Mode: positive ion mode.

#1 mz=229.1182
mz = 123.0546 intensity = 316 assignment = C6H7N2O+ (C4H10O3 lost)
mz = 109.0391 intensity = 299 assignment = C5H5N2O+ (C5H12O3 lost)
mz = 98.0464 intensity = 309
mz = 96.0811 intensity = 249 assignment = C6H10N+ (C4H7NO4 lost)
mz = 94.0660 intensity = 386 assignment = C6H8N+ (C4H9NO4 lost)
mz = 86.0966 intensity = 339 assignment = C5H12N+ (C5H5NO4 lost)
mz = 85.0385 intensity = 964
mz = 73.0394 intensity = 275 assignment = C2H5N2O+ (C8H12O3 lost)
mz = 72.0794 intensity = 596
mz = 70.0660 intensity = 165 assignment = C4H8N+ (C6H9NO4 lost)
mz = 70.0284 intensity = 452 assignment = C3H4NO+ (C7H13NO3 lost)
mz = 69.0692 intensity = 1000 assignment = C5H9+ (C5H8N2O4 lost)
mz = 58.0281 intensity = 720 assignment = C2H4NO+ (C8H13NO3 lost)
mz = 57.0685 intensity = 219
mz = 44.0488 intensity = 219 assignment = C2H6N+ (C8H11NO4 lost)
mz = 43.0177 intensity = 552 assignment = C2H3O+ (C8H14N2O3 lost)
mz = 42.0332 intensity = 268 assignment = C2H4N+ (C8H13NO4 lost)
mz = 41.0383 intensity = 904 assignment = C3H5+ (C7H12N2O4 lost)
-> Ion C10H17N2O4+, likely [M+H]+ of C10H16N2O4; structure open. Confidence 0.83. Eluted at 128 s.

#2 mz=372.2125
mz = 372.2122 intensity = 1000 assignment = C17H30N3O6+ (precursor)
mz = 363.1516 intensity = 26
mz = 355.1851 intensity = 119 assignment = C17H27N2O6+ (NH3 lost)
mz = 355.1412 intensity = 29
mz = 354.2018 intensity = 827 assignment = C17H28N3O5+ (H2O lost)
mz = 324.1426 intensity = 38
mz = 316.1891 intensity = 20
mz = 308.1294 intensity = 27
mz = 297.1411 intensity = 21
mz = 285.1442 intensity = 135 assignment = C13H21N2O5+ (C4H9NO lost)
mz = 239.1426 intensity = 30
mz = 229.1514 intensity = 50
mz = 211.1403 intensity = 33
mz = 200.0940 intensity = 23
mz = 127.1208 intensity = 58
mz = 116.0711 intensity = 20
mz = 114.0912 intensity = 25
mz = 84.0819 intensity = 52 assignment = C5H10N+
-> Ion formula probably C17H30N3O6+. Confidence 0.50. Eluted at 128 s.

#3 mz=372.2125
mz = 372.2114 intensity = 135 assignment = C17H30N3O6+ (precursor)
mz = 355.1861 intensity = 1000 assignment = C17H27N2O6+ (NH3 lost)
mz = 354.2019 intensity = 580 assignment = C17H28N3O5+ (H2O lost)
mz = 323.1974 intensity = 54
mz = 285.1449 intensity = 941 assignment = C13H21N2O5+ (C4H9NO lost)
mz = 211.1405 intensity = 137
mz = 200.0917 intensity = 786 assignment = C9H14NO4+ (C8H16N2O2 lost)
mz = 180.1344 intensity = 78 assignment = C6H18N3O3+ (C11H12O3 lost)
mz = 156.0727 intensity = 76
mz = 132.0302 intensity = 66 assignment = C4H6NO4+
mz = 127.1237 intensity = 118 assignment = C7H15N2+
mz = 100.0754 intensity = 160 assignment = C5H10NO+
mz = 89.0209 intensity = 71
mz = 86.0946 intensity = 59
mz = 84.0801 intensity = 307 assignment = C5H10N+
mz = 72.0795 intensity = 72
mz = 71.0501 intensity = 90 assignment = C4H7O+
mz = 60.0439 intensity = 76 assignment = C2H6NO+
-> Ion C17H30N3O6+, likely [M+H]+ of C17H29N3O6; structure open. Likely class: Carboxylic acids and derivatives. Confidence 0.89. Eluted at 128 s.

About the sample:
Organism: Penicillium atrosanguineum
Acquired on: 6545 Q-TOF LC/MS
Preparation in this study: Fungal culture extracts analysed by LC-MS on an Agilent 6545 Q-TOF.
Title: Phoenicin switch: Penicillium atrosanguineum on various growth media
Keywords: Penicillium, atrosanguineum, carbon-sources
